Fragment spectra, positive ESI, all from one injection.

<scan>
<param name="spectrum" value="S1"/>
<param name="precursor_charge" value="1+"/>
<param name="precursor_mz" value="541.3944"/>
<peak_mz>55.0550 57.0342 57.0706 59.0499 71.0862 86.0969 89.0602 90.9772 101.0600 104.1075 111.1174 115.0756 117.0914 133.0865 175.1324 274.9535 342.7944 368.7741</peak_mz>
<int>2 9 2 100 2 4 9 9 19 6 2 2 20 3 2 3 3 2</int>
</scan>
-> Likely PPG (9), CC(O)COC(C)COC(C)COC(C)COC(C)COC(C)COC(C)COC(C)COC(C)CO (C27H56O10, [M+H]+). Likely class: Organooxygen compounds. (p = 0.71). Eluted at 3019 s.
Ranked candidates for C27H56O10 [M+H]+: 0.71 PPG (9), CC(O)COC(C)COC(C)COC(C)COC(C)COC(C)COC(C)COC(C)COC(C)CO | 0.29 not listed
Annotated peaks: 57.0342 C3H5O+ | 59.0499 C3H7O+ | 89.0602 C4H9O2+ | 101.0600 C5H9O2+ | 117.0914 C6H13O2+

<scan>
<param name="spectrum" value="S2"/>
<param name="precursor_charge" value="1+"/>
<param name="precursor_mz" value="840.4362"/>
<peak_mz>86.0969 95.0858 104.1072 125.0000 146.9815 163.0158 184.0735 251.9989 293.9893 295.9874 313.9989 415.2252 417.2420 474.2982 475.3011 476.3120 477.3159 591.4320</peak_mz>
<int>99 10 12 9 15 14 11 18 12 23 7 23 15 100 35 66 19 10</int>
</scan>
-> Fragments with one fitting formula: 104.1072 C5H14NO+, 95.0858 C7H11+, 86.0969 C5H12N+. Eluted at 3021 s.

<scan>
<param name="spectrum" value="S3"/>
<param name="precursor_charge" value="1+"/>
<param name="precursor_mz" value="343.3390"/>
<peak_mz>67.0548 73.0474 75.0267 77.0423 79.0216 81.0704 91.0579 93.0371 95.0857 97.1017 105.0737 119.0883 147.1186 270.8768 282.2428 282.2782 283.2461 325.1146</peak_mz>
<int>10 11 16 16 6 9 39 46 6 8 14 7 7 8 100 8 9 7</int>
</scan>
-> Fragments with one fitting formula: 97.1017 C7H13+, 95.0857 C7H11+, 81.0704 C6H9+, 67.0548 C5H7+. Eluted at 3023 s.

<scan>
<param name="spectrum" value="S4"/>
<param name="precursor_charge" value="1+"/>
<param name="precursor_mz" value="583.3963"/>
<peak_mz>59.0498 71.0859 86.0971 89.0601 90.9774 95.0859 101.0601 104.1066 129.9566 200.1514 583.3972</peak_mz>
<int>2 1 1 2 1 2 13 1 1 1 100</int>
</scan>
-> Fragments with one fitting formula: 101.0601 C5H9O2+, 95.0859 C7H11+, 89.0601 C4H9O2+, 86.0971 C5H12N+, 71.0859 C5H11+, 59.0498 C3H7O+. Formula candidates: C31H55N2O8+ 0.11. Eluted at 3024 s.

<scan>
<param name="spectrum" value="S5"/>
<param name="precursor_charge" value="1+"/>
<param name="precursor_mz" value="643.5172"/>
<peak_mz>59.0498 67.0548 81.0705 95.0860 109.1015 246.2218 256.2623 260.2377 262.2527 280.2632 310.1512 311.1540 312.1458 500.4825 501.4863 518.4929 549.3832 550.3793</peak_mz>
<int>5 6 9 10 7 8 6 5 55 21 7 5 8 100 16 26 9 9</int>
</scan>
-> Ion formula C36H72N2O5P+; adduct and structure open. Eluted at 3025 s.

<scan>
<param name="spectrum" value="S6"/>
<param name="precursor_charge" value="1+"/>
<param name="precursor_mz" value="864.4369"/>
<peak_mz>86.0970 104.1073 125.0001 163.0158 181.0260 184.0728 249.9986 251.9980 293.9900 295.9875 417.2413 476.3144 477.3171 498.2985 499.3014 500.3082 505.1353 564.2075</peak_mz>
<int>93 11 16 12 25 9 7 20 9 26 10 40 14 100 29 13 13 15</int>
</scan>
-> Fragments with one fitting formula: 104.1073 C5H14NO+, 86.0970 C5H12N+. Eluted at 3025 s.

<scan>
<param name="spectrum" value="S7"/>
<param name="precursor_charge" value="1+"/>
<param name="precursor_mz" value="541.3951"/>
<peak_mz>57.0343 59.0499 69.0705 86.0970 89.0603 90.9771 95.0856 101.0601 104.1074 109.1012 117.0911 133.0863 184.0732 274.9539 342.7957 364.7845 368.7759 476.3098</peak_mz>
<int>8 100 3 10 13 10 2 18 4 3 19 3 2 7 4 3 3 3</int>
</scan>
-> Fragments with one fitting formula: 117.0911 C6H13O2+, 101.0601 C5H9O2+, 89.0603 C4H9O2+, 86.0970 C5H12N+. Eluted at 3025 s.

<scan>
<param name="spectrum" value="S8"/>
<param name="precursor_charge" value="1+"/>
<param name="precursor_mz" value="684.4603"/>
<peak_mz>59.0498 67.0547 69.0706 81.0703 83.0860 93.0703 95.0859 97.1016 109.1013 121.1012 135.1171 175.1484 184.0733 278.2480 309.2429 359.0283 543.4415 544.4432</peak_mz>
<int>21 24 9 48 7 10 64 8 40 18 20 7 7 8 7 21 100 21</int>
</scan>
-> Ion formula probably C37H67NO8P+. (p = 0.83). Eluted at 3025 s.
Annotated peaks: 59.0498 C3H7O+ | 67.0547 C5H7+ | 69.0706 C5H9+ | 81.0703 C6H9+ | 83.0860 C6H11+ | 93.0703 C7H9+ | 95.0859 C7H11+ | 97.1016 C7H13+ | 109.1013 C8H13+ | 121.1012 C9H13+ | 135.1171 C10H15+ | 175.1484 C13H19+ | 184.0733 C5H15NO4P+ | 278.2480 C18H32NO+ | 309.2429 C19H33O3+ | 543.4415 C35H59O4+

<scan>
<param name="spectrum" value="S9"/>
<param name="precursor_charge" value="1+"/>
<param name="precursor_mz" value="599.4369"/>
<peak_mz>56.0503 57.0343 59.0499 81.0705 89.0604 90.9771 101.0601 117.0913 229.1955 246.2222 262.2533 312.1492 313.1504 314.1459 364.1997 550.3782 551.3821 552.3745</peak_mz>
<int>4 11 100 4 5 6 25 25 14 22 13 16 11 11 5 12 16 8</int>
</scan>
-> C30H63O11+; most likely C30H62O11 as [M+H]+. No structure assigned. Likely class: Organooxygen compounds. (p = 0.84). Eluted at 3025 s.
Ranked candidates for C30H62O11 [M+H]+: 0.22 PPG (10), CC(O)COC(C)COC(C)COC(C)COC(C)COC(C)COC(C)COC(C)COC(C)COC(C)CO | 0.78 not listed
Annotated peaks: 57.0343 C3H5O+ | 59.0499 C3H7O+ | 81.0705 C6H9+ | 89.0604 C4H9O2+ | 101.0601 C5H9O2+ | 117.0913 C6H13O2+ | 229.1955 C17H25+ | 313.1504 C12H25O9+ | 551.3821 C28H55O10+ (loss of C2H8O)

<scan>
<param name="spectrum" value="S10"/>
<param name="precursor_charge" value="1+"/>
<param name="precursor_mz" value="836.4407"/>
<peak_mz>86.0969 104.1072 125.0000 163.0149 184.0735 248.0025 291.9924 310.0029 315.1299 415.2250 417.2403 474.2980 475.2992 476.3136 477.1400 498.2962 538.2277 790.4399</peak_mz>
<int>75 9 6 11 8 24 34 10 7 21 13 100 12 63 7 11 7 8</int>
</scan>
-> Fragments with one fitting formula: 104.1072 C5H14NO+, 86.0969 C5H12N+. Eluted at 3028 s.

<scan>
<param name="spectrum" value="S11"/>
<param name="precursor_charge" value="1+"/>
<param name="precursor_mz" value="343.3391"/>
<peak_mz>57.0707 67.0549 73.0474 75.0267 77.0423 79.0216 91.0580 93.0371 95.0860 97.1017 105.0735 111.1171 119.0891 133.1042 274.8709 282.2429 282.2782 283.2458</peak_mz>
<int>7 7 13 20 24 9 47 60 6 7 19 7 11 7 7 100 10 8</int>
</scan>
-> Fragments with one fitting formula: 111.1171 C8H15+, 97.1017 C7H13+, 95.0860 C7H11+, 67.0549 C5H7+. Eluted at 3028 s.

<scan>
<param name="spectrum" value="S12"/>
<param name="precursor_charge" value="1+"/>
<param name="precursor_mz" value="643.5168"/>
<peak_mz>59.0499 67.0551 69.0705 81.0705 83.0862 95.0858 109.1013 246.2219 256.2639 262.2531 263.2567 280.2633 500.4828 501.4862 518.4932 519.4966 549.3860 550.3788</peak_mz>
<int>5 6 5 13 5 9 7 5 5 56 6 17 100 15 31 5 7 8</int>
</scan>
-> Tentatively CCCCCCCCCC=CCCC=CC(O)C(COP(=O)(O)CCN)NC(=O)CCCCCCCCCCCCCCC or a related isomer (C36H71N2O5P, [M+H]+). Likely class: Sphingolipids. (p = 0.52). Eluted at 3030 s.
Ranked candidates for C36H71N2O5P [M+H]+: 0.38 CCCCCCCCCC=CCCC=CC(O)C(COP(=O)(O)CCN)NC(=O)CCCCCCCCCCCCCCC | 0.62 not listed
Annotated peaks: 59.0499 C3H7O+ | 67.0551 C5H7+ | 69.0705 C5H9+ | 81.0705 C6H9+ | 83.0862 C6H11+ | 95.0858 C7H11+ | 109.1013 C8H13+ | 246.2219 C17H28N+ | 256.2639 C16H34NO+ | 262.2531 C18H32N+ | 500.4828 C34H62NO+ | 518.4932 C34H64NO2+

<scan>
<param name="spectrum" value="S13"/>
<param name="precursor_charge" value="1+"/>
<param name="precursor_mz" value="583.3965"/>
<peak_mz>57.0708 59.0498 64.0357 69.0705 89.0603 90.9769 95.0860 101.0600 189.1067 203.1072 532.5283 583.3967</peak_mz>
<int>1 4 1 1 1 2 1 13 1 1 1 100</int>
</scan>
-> Fragments with one fitting formula: 101.0600 C5H9O2+, 95.0860 C7H11+, 89.0603 C4H9O2+, 69.0705 C5H9+, 59.0498 C3H7O+. Formula candidates: C34H56NaO6+ 0.10; C31H55N2O8+ 0.09. Eluted at 3030 s.

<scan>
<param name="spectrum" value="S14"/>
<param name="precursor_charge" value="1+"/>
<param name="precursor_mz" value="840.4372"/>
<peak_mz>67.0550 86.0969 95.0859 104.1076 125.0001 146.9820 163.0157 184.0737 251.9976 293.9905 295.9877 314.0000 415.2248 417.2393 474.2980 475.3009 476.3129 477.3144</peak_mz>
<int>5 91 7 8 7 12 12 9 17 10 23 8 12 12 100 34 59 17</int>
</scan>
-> Fragments with one fitting formula: 104.1076 C5H14NO+, 95.0859 C7H11+, 86.0969 C5H12N+. Eluted at 3031 s.

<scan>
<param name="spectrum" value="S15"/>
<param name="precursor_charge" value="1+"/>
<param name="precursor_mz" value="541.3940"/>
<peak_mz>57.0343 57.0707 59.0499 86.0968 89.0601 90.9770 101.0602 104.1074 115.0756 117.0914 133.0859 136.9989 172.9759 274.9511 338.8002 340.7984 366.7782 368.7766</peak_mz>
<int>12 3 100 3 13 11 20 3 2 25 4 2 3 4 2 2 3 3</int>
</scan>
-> Tentatively PPG (9), CC(O)COC(C)COC(C)COC(C)COC(C)COC(C)COC(C)COC(C)COC(C)CO (C27H56O10, [M+H]+). Likely class: Organooxygen compounds. (p = 0.62). Eluted at 3031 s.
Ranked candidates for C27H56O10 [M+H]+: 0.62 PPG (9), CC(O)COC(C)COC(C)COC(C)COC(C)COC(C)COC(C)COC(C)COC(C)CO | 0.38 not listed
Annotated peaks: 57.0343 C3H5O+ | 59.0499 C3H7O+ | 89.0601 C4H9O2+ | 101.0602 C5H9O2+ | 117.0914 C6H13O2+ | 133.0859 C6H13O3+

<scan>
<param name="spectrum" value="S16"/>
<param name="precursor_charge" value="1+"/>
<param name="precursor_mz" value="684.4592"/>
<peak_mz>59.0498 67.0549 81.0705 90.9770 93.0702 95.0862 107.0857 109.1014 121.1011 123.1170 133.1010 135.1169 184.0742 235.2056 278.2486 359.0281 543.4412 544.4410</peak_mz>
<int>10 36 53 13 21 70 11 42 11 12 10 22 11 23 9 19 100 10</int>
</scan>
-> Ion formula probably C37H67NO8P+. (p = 0.83). Eluted at 3032 s.
Annotated peaks: 59.0498 C3H7O+ | 67.0549 C5H7+ | 81.0705 C6H9+ | 93.0702 C7H9+ | 95.0862 C7H11+ | 107.0857 C8H11+ | 109.1014 C8H13+ | 121.1011 C9H13+ | 123.1170 C9H15+ | 133.1010 C10H13+ | 135.1169 C10H15+ | 184.0742 C5H15NO4P+ | 235.2056 C16H27O+ | 278.2486 C18H32NO+ | 543.4412 C35H59O4+

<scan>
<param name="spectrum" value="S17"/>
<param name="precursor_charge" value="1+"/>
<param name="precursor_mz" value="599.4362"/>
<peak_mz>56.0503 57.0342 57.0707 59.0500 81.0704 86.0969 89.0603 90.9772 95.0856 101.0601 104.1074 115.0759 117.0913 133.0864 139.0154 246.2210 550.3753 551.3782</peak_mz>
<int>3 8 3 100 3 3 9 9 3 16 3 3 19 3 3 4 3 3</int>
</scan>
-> Tentatively CC(O)COC(C)COC(C)COC(C)COC(C)COCC(C)OCC(C)OCC(C)OCC(C)OCC(C)O or a related isomer (C30H62O11, [M+H]+). Likely class: Organooxygen compounds. (p = 0.52). Eluted at 3033 s.
Ranked candidates for C30H62O11 [M+H]+: 0.30 PPG (10), CC(O)COC(C)COC(C)COC(C)COC(C)COC(C)COC(C)COC(C)COC(C)COC(C)CO | 0.13 CC(O)COC(C)COC(C)COC(C)COC(C)COCC(C)OCC(C)OCC(C)OCC(C)OCC(C)O | 0.57 not listed
Annotated peaks: 57.0342 C3H5O+ | 59.0500 C3H7O+ | 89.0603 C4H9O2+ | 101.0601 C5H9O2+ | 117.0913 C6H13O2+

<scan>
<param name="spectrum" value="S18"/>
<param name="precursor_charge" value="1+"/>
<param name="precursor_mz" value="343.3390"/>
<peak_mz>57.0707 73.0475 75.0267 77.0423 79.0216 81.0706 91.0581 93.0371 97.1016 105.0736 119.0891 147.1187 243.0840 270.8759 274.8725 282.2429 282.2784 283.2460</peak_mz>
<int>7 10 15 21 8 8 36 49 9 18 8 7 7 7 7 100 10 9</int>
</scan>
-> Fragments with one fitting formula: 97.1016 C7H13+, 81.0706 C6H9+. Eluted at 3034 s.

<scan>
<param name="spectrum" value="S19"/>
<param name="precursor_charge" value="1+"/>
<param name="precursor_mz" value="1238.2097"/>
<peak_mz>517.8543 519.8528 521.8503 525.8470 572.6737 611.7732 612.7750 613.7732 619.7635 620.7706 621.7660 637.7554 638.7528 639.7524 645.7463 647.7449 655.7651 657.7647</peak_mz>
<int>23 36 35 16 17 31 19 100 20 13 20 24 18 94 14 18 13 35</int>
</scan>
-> No confident match or formula. Eluted at 3035 s.

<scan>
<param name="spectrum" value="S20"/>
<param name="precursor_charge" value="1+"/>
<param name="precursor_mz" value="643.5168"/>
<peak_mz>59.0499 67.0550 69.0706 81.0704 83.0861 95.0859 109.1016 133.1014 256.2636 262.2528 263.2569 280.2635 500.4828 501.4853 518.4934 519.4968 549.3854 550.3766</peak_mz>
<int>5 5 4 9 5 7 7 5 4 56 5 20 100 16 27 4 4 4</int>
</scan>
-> Tentatively CCCCCCCCCC=CCCC=CC(O)C(COP(=O)(O)CCN)NC(=O)CCCCCCCCCCCCCCC or a related isomer (C36H71N2O5P, [M+H]+). Likely class: Sphingolipids. (p = 0.52). Eluted at 3036 s.
Ranked candidates for C36H71N2O5P [M+H]+: 0.38 CCCCCCCCCC=CCCC=CC(O)C(COP(=O)(O)CCN)NC(=O)CCCCCCCCCCCCCCC | 0.62 not listed
Annotated peaks: 59.0499 C3H7O+ | 67.0550 C5H7+ | 81.0704 C6H9+ | 83.0861 C6H11+ | 95.0859 C7H11+ | 109.1016 C8H13+ | 133.1014 C10H13+ | 256.2636 C16H34NO+ | 500.4828 C34H62NO+ | 518.4934 C34H64NO2+

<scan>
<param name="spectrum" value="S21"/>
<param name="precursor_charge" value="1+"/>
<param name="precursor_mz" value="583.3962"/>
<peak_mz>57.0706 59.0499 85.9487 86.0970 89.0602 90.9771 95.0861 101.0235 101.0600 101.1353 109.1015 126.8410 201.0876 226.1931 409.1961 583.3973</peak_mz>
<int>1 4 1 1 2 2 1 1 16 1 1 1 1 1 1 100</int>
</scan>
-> Fragments with one fitting formula: 109.1015 C8H13+, 101.0600 C5H9O2+, 101.0235 C4H5O3+, 95.0861 C7H11+, 89.0602 C4H9O2+, 86.0970 C5H12N+, 59.0499 C3H7O+, 57.0706 C4H9+. Formula candidates: C31H55N2O8+ 0.17. Eluted at 3037 s.

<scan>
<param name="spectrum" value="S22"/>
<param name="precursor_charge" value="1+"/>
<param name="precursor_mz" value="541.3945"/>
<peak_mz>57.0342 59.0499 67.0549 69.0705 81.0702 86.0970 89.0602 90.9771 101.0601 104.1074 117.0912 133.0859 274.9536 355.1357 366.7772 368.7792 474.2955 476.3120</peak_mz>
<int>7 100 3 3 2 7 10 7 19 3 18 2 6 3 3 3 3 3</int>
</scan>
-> Likely PPG (9), CC(O)COC(C)COC(C)COC(C)COC(C)COC(C)COC(C)COC(C)COC(C)CO (C27H56O10, [M+H]+). Likely class: Organooxygen compounds. (p = 0.71). Eluted at 3038 s.
Ranked candidates for C27H56O10 [M+H]+: 0.71 PPG (9), CC(O)COC(C)COC(C)COC(C)COC(C)COC(C)COC(C)COC(C)COC(C)CO | 0.29 not listed
Annotated peaks: 57.0342 C3H5O+ | 59.0499 C3H7O+ | 89.0602 C4H9O2+ | 101.0601 C5H9O2+ | 117.0912 C6H13O2+

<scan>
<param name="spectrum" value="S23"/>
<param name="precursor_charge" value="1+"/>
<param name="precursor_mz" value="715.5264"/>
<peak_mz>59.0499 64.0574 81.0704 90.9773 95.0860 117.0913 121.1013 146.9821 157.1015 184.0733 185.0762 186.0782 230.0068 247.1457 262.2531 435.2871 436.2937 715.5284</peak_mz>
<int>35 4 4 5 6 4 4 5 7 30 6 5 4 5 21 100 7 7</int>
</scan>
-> Fragments with one fitting formula: 157.1015 C12H13+, 95.0860 C7H11+. Eluted at 3039 s.

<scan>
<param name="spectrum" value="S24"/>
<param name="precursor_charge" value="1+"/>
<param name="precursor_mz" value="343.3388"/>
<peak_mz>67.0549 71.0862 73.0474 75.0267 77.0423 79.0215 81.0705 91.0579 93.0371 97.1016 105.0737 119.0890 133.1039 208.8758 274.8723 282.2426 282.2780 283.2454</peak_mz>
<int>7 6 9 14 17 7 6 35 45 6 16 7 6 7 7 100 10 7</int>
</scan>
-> Fragments with one fitting formula: 97.1016 C7H13+, 81.0705 C6H9+, 71.0862 C5H11+, 67.0549 C5H7+. Eluted at 3039 s.

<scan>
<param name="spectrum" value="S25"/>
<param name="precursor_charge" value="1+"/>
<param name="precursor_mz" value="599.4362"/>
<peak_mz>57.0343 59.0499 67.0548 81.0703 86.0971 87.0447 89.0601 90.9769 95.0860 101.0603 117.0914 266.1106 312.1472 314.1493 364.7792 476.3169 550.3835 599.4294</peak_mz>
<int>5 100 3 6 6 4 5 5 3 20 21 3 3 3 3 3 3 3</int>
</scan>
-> Tentatively CC(O)COC(C)COC(C)COC(C)COC(C)COCC(C)OCC(C)OCC(C)OCC(C)OCC(C)O or a related isomer (C30H62O11, [M+H]+). Likely class: Organooxygen compounds. (p = 0.52). Eluted at 3039 s.
Ranked candidates for C30H62O11 [M+H]+: 0.30 PPG (10), CC(O)COC(C)COC(C)COC(C)COC(C)COC(C)COC(C)COC(C)COC(C)COC(C)CO | 0.13 CC(O)COC(C)COC(C)COC(C)COC(C)COCC(C)OCC(C)OCC(C)OCC(C)OCC(C)O | 0.57 not listed
Annotated peaks: 57.0343 C3H5O+ | 59.0499 C3H7O+ | 81.0703 C6H9+ | 89.0601 C4H9O2+ | 101.0603 C5H9O2+ | 117.0914 C6H13O2+

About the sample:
Species: Bathymodiolus childressi
Instrument: Q Exactive
Preparation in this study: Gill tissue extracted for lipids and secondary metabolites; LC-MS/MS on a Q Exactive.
Material: gill tissue
Title: Bathymodiolus comp
Repository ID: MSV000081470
